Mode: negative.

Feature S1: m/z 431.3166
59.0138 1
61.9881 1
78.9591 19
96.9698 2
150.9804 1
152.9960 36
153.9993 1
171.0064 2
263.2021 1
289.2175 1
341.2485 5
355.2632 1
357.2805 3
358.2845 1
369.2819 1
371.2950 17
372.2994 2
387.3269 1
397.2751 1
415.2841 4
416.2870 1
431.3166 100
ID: Best ion formula, uncertain: C27H43O4-. Energy setting: 27.5.

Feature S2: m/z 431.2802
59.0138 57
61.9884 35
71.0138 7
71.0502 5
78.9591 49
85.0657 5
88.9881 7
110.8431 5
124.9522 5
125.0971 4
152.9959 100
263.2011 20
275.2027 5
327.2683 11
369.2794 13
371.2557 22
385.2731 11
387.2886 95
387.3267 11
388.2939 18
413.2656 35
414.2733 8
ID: Small ions: 85.0657 C5H9O-, 71.0502 C4H7O-, 71.0138 C3H3O2-, 59.0138 C2H3O2-. Formula: undetermined. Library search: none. Energy setting: 27.5.

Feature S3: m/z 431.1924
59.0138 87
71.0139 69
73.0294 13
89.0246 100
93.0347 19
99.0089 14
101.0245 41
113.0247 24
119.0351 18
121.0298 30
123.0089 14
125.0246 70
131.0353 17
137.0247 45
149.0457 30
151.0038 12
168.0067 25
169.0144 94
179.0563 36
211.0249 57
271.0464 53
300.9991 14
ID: Likely formula C19H30O8 ([M+HCOO]-, ion C20H31O10-). Energy setting: 27.5.
Peaks:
- 271.0464 = C11H11O8-
- 211.0249 = C9H7O6-
- 179.0563 = C6H11O6-
- 169.0144 = C7H5O5-
- 168.0067 = C7H4O5-•
- 149.0457 = C5H9O5-
- 137.0247 = C7H5O3-
- 131.0353 = C5H7O4-
- 125.0246 = C6H5O3-
- 121.0298 = C7H5O2-
- 119.0351 = C4H7O4-
- 113.0247 = C5H5O3-
- 101.0245 = C4H5O3-
- 99.0089 = C4H3O3-
- 93.0347 = C6H5O-
- 89.0246 = C3H5O3-
- 73.0294 = C3H5O2-
- 71.0139 = C3H3O2-
- 59.0138 = C2H3O2-

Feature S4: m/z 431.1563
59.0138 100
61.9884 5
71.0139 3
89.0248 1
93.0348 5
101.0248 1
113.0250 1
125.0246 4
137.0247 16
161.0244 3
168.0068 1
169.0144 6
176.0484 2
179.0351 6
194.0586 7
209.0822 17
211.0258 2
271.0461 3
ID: [M+CH3COO]- of C17H24O9; probably Syringin, COc1cc(C=CCO)cc(OC)c1OC1OC(CO)C(O)C(O)C1O or a near isomer. Class: Organooxygen compounds. Energy setting: 27.5.
Peaks:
- 209.0822 = C11H13O4-
- 179.0351 = C9H7O4-
- 169.0144 = C7H5O5-
- 137.0247 = C7H5O3-
- 93.0348 = C6H5O-
- 59.0138 = C2H3O2-
Candidates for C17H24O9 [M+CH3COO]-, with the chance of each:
- 71% Syringin, COc1cc(C=CCO)cc(OC)c1OC1OC(CO)C(O)C(O)C1O
- 5% COc1ccc(C=CCO)c(OC)c1OC1OC(CO)C(O)C(O)C1O
- 4% COc1cc(C=CCO)c(OC)c(OC2OC(CO)C(O)C(O)C2O)c1
- 20% other

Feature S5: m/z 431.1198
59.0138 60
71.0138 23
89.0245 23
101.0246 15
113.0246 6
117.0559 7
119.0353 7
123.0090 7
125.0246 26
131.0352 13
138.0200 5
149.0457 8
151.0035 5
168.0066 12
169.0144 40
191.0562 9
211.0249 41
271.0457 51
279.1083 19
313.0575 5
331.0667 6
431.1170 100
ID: Formula candidates: C18H23O12- (97% of fragment height). If right, neutral C18H24O12, [M-H]-. Under C18H23O12-: assigned ions: 331.0667 C13H15O10-, 313.0575 C13H13O9-, 279.1083 C11H19O8-, 271.0457 C11H11O8-, 211.0249 C9H7O6-, 191.0562 C7H11O6-, 169.0144 C7H5O5-, 149.0457 C5H9O5-, 131.0352 C5H7O4-, 125.0246 C6H5O3-, 119.0353 C4H7O4-, 117.0559 C5H9O3-, 113.0246 C5H5O3-, 101.0246 C4H5O3-, 89.0245 C3H5O3-, 71.0138 C3H3O2-, 59.0138 C2H3O2-. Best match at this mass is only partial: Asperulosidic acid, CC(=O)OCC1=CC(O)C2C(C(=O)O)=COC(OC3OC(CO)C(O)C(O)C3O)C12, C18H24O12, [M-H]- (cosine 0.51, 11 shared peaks). Energy setting: 27.5.

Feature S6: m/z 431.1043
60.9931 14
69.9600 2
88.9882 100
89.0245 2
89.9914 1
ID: Formula candidates: C14H23O15- (87% of fragment height); C15H19N4O11- (87% of fragment height). Under C14H23O15-: main product ions: 88.9882 C2HO4-, 60.9931 CHO3-. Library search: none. Energy setting: 27.5.

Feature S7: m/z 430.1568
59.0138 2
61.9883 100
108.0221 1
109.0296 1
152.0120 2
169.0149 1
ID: Formula candidates: C15H28NO13- (100% of fragment height). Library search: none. Energy setting: 27.5.

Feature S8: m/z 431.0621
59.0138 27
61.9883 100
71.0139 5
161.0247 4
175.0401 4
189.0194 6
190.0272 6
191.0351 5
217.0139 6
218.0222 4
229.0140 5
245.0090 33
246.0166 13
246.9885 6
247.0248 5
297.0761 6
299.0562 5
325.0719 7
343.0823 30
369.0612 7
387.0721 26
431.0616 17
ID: Mass differences fit CO2 to 387.0721. Small ions: 59.0138 C2H3O2-. Formula: undetermined. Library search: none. Energy setting: 27.5.

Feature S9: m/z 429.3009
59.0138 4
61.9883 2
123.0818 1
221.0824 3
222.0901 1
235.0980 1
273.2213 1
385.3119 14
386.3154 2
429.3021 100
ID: Best ion formula, uncertain: C27H41O4-. Energy setting: 27.5.
Peaks:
- 429.3021 = C27H41O4- precursor
- 385.3119 = C26H41O2- (loss of CO2)
- 235.0980 = C13H15O4-
- 221.0824 = C12H13O4-
- 123.0818 = C8H11O-
- 59.0138 = C2H3O2-

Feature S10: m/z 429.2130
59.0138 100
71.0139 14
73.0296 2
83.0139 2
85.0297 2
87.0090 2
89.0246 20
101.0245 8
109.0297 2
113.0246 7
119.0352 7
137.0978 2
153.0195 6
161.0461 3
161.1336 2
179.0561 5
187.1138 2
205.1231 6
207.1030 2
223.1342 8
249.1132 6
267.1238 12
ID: Likely formula C21H34O9 ([M-H]-, ion C21H33O9-). Energy setting: 27.5.
Peaks:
- 267.1238 = C14H19O5-
- 249.1132 = C14H17O4-
- 223.1342 = C13H19O3-
- 205.1231 = C13H17O2-
- 179.0561 = C6H11O6-
- 153.0195 = C7H5O4-
- 119.0352 = C4H7O4-
- 113.0246 = C5H5O3-
- 101.0245 = C4H5O3-
- 89.0246 = C3H5O3-
- 71.0139 = C3H3O2-
- 59.0138 = C2H3O2-

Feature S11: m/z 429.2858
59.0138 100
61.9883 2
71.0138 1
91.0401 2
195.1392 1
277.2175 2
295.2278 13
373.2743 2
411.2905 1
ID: Likely formula C23H42O7 ([M-H]-, ion C23H41O7-). Class: Fatty Acyls. Energy setting: 27.5.
Peaks:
- 295.2278 = C18H31O3-
- 59.0138 = C2H3O2-

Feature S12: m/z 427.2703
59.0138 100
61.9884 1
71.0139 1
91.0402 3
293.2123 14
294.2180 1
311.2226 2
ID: Best ion formula, uncertain: C23H39O7-. Energy setting: 27.5.
Peaks:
- 293.2123 = C18H29O3-
- 59.0138 = C2H3O2-

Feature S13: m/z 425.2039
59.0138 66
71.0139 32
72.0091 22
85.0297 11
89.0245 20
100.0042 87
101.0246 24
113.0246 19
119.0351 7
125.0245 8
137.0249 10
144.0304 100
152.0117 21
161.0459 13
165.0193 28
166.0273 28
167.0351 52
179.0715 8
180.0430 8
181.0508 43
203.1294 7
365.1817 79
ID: Likely formula C16H30O9 ([M+CH3COO]-, ion C18H33O11-). Energy setting: 27.5.
Peaks:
- 365.1817 = C16H29O9- (loss of C2H4O2)
- 203.1294 = C10H19O4-
- 181.0508 = C9H9O4-
- 179.0715 = C10H11O3-
- 167.0351 = C8H7O4-
- 166.0273 = C8H6O4-•
- 165.0193 = C8H5O4-
- 161.0459 = C6H9O5-
- 152.0117 = C7H4O4-•
- 137.0249 = C7H5O3-
- 125.0245 = C6H5O3-
- 119.0351 = C4H7O4-
- 113.0246 = C5H5O3-
- 101.0246 = C4H5O3-
- 89.0245 = C3H5O3-
- 85.0297 = C4H5O2-
- 71.0139 = C3H3O2-
- 59.0138 = C2H3O2-

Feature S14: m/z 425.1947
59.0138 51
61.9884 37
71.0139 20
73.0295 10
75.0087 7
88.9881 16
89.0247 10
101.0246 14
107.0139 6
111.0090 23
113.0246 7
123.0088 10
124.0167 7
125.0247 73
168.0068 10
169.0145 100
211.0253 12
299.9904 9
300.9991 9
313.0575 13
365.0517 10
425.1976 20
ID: Small ions: 125.0247 C6H5O3-, 113.0246 C5H5O3-, 111.0090 C5H3O3-, 101.0246 C4H5O3-, 89.0247 C3H5O3-, 75.0087 C2H3O3-, 73.0295 C3H5O2-, 71.0139 C3H3O2-, 59.0138 C2H3O2-. Formula: undetermined. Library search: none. Energy setting: 27.5.

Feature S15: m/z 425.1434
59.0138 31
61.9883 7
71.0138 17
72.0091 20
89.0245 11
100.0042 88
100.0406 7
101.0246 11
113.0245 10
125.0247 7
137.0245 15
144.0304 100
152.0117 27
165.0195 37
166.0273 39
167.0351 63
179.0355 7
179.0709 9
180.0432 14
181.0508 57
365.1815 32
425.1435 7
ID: Small ions: 144.0304 C5H6NO4-, 125.0247 C6H5O3-, 113.0245 C5H5O3-, 101.0246 C4H5O3-, 100.0406 C4H6NO2-, 100.0042 C3H2NO3-, 89.0245 C3H5O3-, 72.0091 C2H2NO2-, 71.0138 C3H3O2-, 59.0138 C2H3O2-. Formula: undetermined. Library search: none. Energy setting: 27.5.

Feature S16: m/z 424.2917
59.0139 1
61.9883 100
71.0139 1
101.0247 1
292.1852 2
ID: Formula candidates: C20H42NO8- (90% of fragment height). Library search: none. Energy setting: 27.5.

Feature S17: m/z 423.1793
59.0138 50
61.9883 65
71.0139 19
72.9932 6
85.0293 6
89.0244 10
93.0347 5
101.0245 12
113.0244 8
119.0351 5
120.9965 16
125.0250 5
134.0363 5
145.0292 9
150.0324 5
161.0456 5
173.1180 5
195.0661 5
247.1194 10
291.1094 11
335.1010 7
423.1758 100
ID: Small ions: 161.0456 C6H9O5-, 125.0250 C6H5O3-, 119.0351 C4H7O4-, 113.0244 C5H5O3-, 101.0245 C4H5O3-, 93.0347 C6H5O-, 89.0244 C3H5O3-, 85.0293 C4H5O2-, 72.9932 C2HO3-, 71.0139 C3H3O2-, 59.0138 C2H3O2-. Possible markers: 89.0244 (lactate). Formula candidates: C17H31N2O8S- (92% of fragment height). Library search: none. Energy setting: 27.5.

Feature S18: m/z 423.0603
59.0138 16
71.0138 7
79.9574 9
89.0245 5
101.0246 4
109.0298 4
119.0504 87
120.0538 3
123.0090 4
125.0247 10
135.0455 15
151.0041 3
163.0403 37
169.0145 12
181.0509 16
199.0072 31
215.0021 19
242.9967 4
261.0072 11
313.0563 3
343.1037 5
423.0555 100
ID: Mass differences fit C6H10O5 to 261.0072. Formula candidates: C15H19O12S- (97% of fragment height). If right, neutral C15H20O12S, [M-H]-. Under C15H19O12S-: fragment formulas: 343.1037 C15H19O9-, 261.0072 C9H9O7S-, 242.9967 C9H7O6S-, 215.0021 C8H7O5S-, 199.0072 C8H7O4S-, 181.0509 C9H9O4-, 169.0145 C7H5O5-, 163.0403 C9H7O3-, 135.0455 C8H7O2-, 125.0247 C6H5O3-, 119.0504 C8H7O-, 109.0298 C6H5O2-, 101.0246 C4H5O3-, 89.0245 C3H5O3-, 71.0138 C3H3O2-, 59.0138 C2H3O2-. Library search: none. Energy setting: 27.5.

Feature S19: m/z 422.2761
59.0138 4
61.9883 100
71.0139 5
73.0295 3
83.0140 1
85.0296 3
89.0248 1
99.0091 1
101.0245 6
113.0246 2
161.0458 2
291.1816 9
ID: Formula candidates: C20H40NO8- (100% of fragment height); C21H44NO3S2- (95% of fragment height). Under C20H40NO8-: assigned ions: 291.1816 C14H27O6-, 101.0245 C4H5O3-, 71.0139 C3H3O2-. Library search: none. Energy setting: 27.5.

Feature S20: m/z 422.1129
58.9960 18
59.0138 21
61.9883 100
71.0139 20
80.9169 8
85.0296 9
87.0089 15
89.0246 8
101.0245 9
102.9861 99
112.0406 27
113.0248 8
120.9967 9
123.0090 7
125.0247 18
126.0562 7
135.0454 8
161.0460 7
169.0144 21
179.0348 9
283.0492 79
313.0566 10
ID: Likely metal adduct ion. Energy setting: 27.5.

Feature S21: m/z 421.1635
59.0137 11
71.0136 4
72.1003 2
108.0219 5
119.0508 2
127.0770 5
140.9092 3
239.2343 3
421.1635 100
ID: Small ions: 127.0770 C7H11O2-, 71.0136 C3H3O2-, 59.0137 C2H3O2-. Formula candidates: C18H30O9P- (70% of fragment height). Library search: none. Energy setting: 27.5.

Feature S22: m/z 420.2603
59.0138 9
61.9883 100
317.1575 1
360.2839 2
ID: Best ion formula, uncertain: C20H38NO8-. Energy setting: 27.5.
Peaks:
- 59.0138 = C2H3O2-

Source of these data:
Source given for the study: Quercus aliena var. acutiserrata
MS platform: Q Exactive
Title: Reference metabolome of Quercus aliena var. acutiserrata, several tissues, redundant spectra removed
